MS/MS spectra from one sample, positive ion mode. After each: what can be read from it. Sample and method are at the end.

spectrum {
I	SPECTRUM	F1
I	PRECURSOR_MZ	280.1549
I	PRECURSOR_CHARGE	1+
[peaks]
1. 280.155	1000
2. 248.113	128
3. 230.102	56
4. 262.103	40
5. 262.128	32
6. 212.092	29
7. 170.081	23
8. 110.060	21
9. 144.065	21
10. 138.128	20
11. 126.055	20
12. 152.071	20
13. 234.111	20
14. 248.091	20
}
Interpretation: Ion formula probably C15H22NO4+. This scan alone may not settle the call. Elutes at 48 s.

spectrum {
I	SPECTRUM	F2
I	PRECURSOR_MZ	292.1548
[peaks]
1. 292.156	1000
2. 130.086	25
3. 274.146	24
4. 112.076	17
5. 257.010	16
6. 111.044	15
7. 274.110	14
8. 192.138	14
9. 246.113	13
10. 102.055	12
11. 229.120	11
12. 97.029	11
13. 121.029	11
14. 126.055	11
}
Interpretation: C16H22NO4+; most likely C16H21NO4 as [M+H]+. No structure assigned. Elutes at 49 s.
Peak formulas, by exact mass: 97.029 C5H5O2+; 102.055 C4H8NO2+; 111.044 C6H7O2+; 112.076 C6H10NO+; 121.029 C7H5O2+; 126.055 C6H8NO2+; 130.086 C6H12NO2+; 192.138 C12H18NO+; 246.113 C14H16NO3+ loss of C2H6O; 292.156 precursor

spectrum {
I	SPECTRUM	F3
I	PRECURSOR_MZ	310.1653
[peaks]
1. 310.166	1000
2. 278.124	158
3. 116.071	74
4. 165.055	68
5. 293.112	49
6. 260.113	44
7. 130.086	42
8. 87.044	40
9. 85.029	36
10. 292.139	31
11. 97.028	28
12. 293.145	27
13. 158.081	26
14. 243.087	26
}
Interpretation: The ion is C16H24NO5+. This ion alone may not settle the call. Elutes at 49 s.
Peak formulas, by exact mass: 85.029 C4H5O2+; 87.044 C4H7O2+; 97.028 C5H5O2+; 116.071 C5H10NO2+; 130.086 C6H12NO2+; 158.081 C7H12NO3+; 165.055 C9H9O3+; 310.166 precursor

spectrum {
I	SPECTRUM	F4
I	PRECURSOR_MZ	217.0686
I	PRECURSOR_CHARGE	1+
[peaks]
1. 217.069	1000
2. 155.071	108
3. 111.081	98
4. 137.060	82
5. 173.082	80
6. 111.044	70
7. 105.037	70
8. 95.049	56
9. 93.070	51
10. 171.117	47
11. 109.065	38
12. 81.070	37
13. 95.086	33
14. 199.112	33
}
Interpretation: C7H14NaO6+; most likely C7H14O6 as [M+Na]+. No structure assigned. Elutes at 50 s.

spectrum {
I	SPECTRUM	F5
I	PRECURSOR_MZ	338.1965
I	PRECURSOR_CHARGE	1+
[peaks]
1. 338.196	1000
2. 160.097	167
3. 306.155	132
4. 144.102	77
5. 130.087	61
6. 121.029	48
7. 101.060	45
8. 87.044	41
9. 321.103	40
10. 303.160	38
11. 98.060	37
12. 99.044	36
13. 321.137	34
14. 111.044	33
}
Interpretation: Ion formula probably C18H28NO5+. This scan alone may not settle the call. Elutes at 51 s.
Peak formulas, by exact mass: 87.044 C4H7O2+; 98.060 C5H8NO+; 99.044 C5H7O2+; 101.060 C5H9O2+; 111.044 C6H7O2+; 121.029 C7H5O2+; 130.087 C6H12NO2+; 144.102 C7H14NO2+; 160.097 C7H14NO3+; 303.160 C18H23O4+ loss of H2O + NH3; 338.196 precursor

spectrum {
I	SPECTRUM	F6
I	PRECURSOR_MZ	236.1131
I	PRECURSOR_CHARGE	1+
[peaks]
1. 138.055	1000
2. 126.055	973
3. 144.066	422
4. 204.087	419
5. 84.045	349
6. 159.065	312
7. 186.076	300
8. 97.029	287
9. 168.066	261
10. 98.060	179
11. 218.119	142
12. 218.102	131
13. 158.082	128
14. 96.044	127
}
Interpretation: [M+H]+ of C9H17NO6; probably Methyl 2-acetamido-2-deoxy-glucopyranoside, COC1OC(CO)C(O)C(O)C1NC(C)=O or a near isomer. Class: Organooxygen compounds. Elutes at 52 s.
Peak formulas, by exact mass: 84.045 C4H6NO+; 96.044 C5H6NO+; 97.029 C5H5O2+; 98.060 C5H8NO+; 126.055 C6H8NO2+; 138.055 C7H8NO2+ loss of C2H10O4; 144.066 C6H10NO3+ loss of C3H8O3; 158.082 C7H12NO3+ loss of C2H6O3; 159.065 C7H11O4+ loss of C2H7NO2; 168.066 C8H10NO3+ loss of CH8O3; 186.076 C8H12NO4+ loss of CH6O2; 204.087 C8H14NO5+ loss of CH4O; 218.102 C9H16NO5+ loss of H2O

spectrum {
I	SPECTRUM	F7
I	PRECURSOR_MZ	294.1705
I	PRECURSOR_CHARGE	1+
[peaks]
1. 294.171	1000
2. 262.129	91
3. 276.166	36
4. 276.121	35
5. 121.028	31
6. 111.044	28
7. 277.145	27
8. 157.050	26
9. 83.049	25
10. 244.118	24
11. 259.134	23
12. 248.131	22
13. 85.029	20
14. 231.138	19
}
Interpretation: The ion is C16H24NO4+. This scan alone may not settle the call. Elutes at 52 s.
Peak formulas, by exact mass: 83.049 C5H7O+; 85.029 C4H5O2+; 111.044 C6H7O2+; 121.028 C7H5O2+; 157.050 C7H9O4+; 231.138 C15H19O2+ loss of CH5NO2; 259.134 C16H19O3+ loss of H2O + NH3; 294.171 precursor

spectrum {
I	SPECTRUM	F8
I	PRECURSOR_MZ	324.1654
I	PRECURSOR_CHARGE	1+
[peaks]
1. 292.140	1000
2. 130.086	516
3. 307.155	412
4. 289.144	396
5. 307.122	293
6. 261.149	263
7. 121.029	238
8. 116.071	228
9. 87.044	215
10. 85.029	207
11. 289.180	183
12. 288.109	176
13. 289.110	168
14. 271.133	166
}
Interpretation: C13H26NO8+; most likely C13H25NO8 as [M+H]+. No structure assigned. This scan alone may not settle the call. Elutes at 53 s.
Peak formulas, by exact mass: 85.029 C4H5O2+; 87.044 C4H7O2+; 116.071 C5H10NO2+; 121.029 C7H5O2+; 130.086 C6H12NO2+; 292.140 C12H22NO7+ loss of CH4O

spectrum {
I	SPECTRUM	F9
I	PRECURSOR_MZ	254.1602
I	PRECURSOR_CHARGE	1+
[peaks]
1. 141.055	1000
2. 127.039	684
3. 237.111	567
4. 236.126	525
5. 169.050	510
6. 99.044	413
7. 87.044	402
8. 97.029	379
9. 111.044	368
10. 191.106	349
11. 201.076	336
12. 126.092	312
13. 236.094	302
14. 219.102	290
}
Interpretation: The ion is C10H24NO6+. This scan alone may not settle the call. Elutes at 53 s.
Peak formulas, by exact mass: 87.044 C4H7O2+; 97.029 C5H5O2+; 99.044 C5H7O2+; 111.044 C6H7O2+; 127.039 C6H7O3+; 141.055 C7H9O3+

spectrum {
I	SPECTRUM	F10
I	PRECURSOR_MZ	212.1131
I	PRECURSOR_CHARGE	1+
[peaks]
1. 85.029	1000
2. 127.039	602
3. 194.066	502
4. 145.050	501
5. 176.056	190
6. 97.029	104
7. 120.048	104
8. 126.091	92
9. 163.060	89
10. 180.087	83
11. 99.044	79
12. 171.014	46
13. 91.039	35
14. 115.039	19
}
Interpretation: [M+NH4]+ of C7H14O6; a weak lead is Methyl beta-galactoside, COC1OC(CO)C(O)C(O)C1O or something close to it. Class: Organooxygen compounds. Elutes at 54 s.
Peak formulas, by exact mass: 85.029 C4H5O2+; 97.029 C5H5O2+; 99.044 C5H7O2+; 127.039 C6H7O3+ loss of CH11NO3; 145.050 C6H9O4+ loss of CH9NO2; 163.060 C6H11O5+ loss of CH7NO; 180.087 C6H14NO5+ loss of CH4O
Candidates for C7H14O6 [M+NH4]+, with the chance of each: Methyl beta-galactoside, COC1OC(CO)C(O)C(O)C1O, p=0.68; Methyl alpha-glucofuranoside, COC1OC(C(O)CO)C(O)C1O, p=0.05; methyl alpha-fructofuranoside, COC1(CO)OC(CO)C(O)C1O, p=0.04; 2-(hydroxymethyl)-5-methoxyoxane-3,4,5-triol, COC1(O)COC(CO)C(O)C1O, p=0.03; something else, p=0.20

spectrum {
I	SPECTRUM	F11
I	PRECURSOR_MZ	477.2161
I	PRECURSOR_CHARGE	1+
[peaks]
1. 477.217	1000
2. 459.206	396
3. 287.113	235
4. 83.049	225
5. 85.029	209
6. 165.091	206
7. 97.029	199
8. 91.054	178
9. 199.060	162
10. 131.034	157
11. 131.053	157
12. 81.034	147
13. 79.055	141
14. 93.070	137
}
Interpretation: Tentative formulas, best first: C22H37O9S+ (100% of fragment height). Precursor loses H2O to 459.206. Small ions: 131.034 C5H7O4+, 97.029 C5H5O2+, 93.070 C7H9+, 91.054 C7H7+, 85.029 C4H5O2+, 83.049 C5H7O+, 81.034 C5H5O+, 79.055 C6H7+. Elutes at 58 s.

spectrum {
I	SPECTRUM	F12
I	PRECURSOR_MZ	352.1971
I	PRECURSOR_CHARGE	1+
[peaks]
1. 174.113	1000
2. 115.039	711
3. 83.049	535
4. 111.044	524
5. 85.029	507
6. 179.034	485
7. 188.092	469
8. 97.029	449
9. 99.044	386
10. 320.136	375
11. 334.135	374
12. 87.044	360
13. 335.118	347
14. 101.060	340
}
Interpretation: Tentative formulas, best first: C15H30NO8+ (77% of fragment height). If C15H30NO8+: peaks explained: 188.092 C8H14NO4+, 179.034 C9H7O4+, 174.113 C8H16NO3+, 115.039 C5H7O3+, 111.044 C6H7O2+, 101.060 C5H9O2+, 99.044 C5H7O2+, 97.029 C5H5O2+, 87.044 C4H7O2+, 85.029 C4H5O2+, 83.049 C5H7O+. Elutes at 58 s.

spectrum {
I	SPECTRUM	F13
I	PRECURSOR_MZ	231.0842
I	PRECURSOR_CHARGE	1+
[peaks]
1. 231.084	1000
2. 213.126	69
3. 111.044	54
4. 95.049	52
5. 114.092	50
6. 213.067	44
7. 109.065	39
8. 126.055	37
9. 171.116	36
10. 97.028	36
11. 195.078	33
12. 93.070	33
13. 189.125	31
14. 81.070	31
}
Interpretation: Ion formula probably C8H16NaO6+. This scan alone may not settle the call. Elutes at 60 s.
Peak formulas, by exact mass: 81.070 C6H9+; 93.070 C7H9+; 95.049 C6H7O+; 97.028 C5H5O2+; 109.065 C7H9O+; 111.044 C6H7O2+; 231.084 precursor

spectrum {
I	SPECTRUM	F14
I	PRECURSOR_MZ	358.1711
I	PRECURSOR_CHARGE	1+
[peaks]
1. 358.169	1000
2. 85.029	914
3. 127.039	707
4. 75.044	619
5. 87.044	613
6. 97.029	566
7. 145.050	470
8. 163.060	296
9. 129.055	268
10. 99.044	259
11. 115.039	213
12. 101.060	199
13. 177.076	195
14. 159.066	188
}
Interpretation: Small ions: 163.060 C6H11O5+, 145.050 C6H9O4+, 129.055 C6H9O3+, 127.039 C6H7O3+, 115.039 C5H7O3+, 101.060 C5H9O2+, 99.044 C5H7O2+, 97.029 C5H5O2+, 87.044 C4H7O2+, 85.029 C4H5O2+, 75.044 C3H7O2+. Elutes at 61 s.

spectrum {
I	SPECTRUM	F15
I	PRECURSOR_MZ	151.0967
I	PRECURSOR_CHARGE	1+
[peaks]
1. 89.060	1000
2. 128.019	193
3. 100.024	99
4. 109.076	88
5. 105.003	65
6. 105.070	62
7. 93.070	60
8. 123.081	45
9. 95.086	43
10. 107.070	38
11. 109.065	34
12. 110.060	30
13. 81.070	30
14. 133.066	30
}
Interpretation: Likely Triethylene glycol, OCCOCCOCCO (C6H14O4, [M+H]+). Class: Organooxygen compounds. Elutes at 67 s.
Peak formulas, by exact mass: 89.060 C4H9O2+ (piece *CCOCCO)
Candidates for C6H14O4 [M+H]+, with the chance of each: Triethylene glycol, OCCOCCOCCO, p=0.80; something else, p=0.20

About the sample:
Source given for the study: environmental samples
Mass spectrometer: Q Exactive
Study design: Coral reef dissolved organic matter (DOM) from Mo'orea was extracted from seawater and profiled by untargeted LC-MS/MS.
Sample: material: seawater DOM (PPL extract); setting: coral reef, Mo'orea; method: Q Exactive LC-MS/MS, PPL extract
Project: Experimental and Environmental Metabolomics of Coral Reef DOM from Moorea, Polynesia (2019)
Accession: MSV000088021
